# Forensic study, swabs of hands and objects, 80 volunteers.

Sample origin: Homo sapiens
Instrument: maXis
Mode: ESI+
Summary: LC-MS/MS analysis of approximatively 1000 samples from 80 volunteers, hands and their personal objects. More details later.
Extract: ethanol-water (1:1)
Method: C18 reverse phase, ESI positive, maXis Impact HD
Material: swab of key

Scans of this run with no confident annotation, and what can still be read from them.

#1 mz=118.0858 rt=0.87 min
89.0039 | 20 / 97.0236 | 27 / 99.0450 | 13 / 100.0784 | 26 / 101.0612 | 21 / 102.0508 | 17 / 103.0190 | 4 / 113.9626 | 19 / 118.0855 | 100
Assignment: Composition C5H12NO2+; not identified further.

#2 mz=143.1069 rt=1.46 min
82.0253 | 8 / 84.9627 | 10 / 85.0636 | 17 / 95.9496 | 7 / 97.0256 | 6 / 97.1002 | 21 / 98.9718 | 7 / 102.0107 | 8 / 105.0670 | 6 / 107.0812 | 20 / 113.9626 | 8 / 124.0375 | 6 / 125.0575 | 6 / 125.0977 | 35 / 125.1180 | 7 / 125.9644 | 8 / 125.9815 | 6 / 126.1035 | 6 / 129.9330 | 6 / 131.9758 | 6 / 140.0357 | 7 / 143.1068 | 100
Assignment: Best ion formula, uncertain: C8H15O2+.

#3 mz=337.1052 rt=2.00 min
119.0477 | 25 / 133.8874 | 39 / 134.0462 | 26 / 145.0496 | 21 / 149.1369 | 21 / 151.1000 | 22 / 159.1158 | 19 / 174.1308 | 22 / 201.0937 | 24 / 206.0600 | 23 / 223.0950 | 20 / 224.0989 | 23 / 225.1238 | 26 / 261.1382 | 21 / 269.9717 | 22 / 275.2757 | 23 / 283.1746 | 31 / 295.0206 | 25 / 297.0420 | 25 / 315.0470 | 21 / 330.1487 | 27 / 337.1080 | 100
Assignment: Low-mass fragments fit 159.1158 C12H15+. No confident formula. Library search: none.

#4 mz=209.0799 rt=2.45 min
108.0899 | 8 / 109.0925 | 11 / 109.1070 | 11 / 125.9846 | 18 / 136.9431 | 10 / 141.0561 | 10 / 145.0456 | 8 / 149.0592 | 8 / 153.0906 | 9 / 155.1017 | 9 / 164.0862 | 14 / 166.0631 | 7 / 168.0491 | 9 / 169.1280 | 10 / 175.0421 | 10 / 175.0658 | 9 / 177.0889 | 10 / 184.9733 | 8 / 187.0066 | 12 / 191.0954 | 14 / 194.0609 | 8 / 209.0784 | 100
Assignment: Precursor loses C2H4O2 to 149.0592. No confident formula. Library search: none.

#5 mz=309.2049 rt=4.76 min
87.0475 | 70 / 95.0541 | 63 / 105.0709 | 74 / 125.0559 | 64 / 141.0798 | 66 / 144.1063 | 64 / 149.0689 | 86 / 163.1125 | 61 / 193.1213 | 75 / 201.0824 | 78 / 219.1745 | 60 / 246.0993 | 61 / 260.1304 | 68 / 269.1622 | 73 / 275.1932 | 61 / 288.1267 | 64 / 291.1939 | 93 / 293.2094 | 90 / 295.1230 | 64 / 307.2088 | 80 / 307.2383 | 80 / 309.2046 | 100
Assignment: Composition C18H29O4+; not identified further. Much of the strong signal is not assigned to this ion.

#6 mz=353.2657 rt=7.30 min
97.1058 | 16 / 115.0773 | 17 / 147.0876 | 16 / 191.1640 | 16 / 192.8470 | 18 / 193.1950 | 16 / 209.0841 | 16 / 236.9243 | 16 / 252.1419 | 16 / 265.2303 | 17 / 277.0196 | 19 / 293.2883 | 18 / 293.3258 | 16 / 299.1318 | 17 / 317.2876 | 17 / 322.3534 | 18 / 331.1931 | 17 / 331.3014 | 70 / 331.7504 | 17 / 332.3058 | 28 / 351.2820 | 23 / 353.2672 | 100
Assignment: Precursor loses HCl to 317.2876. No confident formula. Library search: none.
